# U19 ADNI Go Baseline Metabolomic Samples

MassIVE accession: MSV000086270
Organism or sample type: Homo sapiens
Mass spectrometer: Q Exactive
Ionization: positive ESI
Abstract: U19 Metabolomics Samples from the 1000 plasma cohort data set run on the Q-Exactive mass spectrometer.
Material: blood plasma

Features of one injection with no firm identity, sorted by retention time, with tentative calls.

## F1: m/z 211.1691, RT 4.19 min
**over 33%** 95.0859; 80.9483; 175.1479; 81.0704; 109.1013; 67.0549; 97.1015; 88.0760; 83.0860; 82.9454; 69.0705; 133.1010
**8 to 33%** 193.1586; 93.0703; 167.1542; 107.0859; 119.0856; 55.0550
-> Mass differences fit H2O to 193.1586, 2 H2O to 175.1479. Fragments: 175.1479 C13H19+, 109.1013 C8H13+, 95.0859 C7H11+, 81.0704 C6H9+. Ion C13H23O2+, likely [M+H]+ of C13H22O2; structure open.
Candidates for C13H22O2 [M+H]+, with the chance of each: 13-methyl-1-oxacyclotridec-10-en-2-one, CC1CC=CCCCCCCCC(=O)O1: 0.19; 1-oxacyclotetradec-12-en-2-one, O=C1CCCCCCCCCC=CCO1: 0.10; other: 0.71

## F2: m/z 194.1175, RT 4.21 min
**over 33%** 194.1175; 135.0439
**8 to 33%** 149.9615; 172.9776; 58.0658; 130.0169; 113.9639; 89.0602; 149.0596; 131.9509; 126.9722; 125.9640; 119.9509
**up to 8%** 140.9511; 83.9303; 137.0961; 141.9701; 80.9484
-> Mass differences fit C2H7N to 149.0596, C3H9N to 135.0439. The ion is C11H16NO2+. This scan alone may not settle the call.

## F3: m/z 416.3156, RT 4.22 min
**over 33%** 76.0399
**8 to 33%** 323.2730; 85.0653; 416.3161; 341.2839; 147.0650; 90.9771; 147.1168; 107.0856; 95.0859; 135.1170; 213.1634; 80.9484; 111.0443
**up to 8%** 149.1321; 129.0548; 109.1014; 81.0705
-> Mass differences fit C2H5NO2 to 341.2839. Fragment formulas: 341.2839 C24H37O+, 323.2730 C24H35+, 85.0653 C5H9O+, 76.0399 C2H6NO2+. Likely Glycolithocholic acid, CC(CCC(=O)NCC(=O)O)C1CCC2C3CCC4CC(O)CCC4(C)C3CCC12C (C26H43NO4, [M+H-H2O]+). Class: Steroids and steroid derivatives.
Candidates for C26H43NO4 [M+H-H2O]+, with the chance of each: Glycolithocholic acid, CC(CCC(=O)NCC(=O)O)C1CCC2C3CCC4CC(O)CCC4(C)C3CCC12C: 0.80; other: 0.20
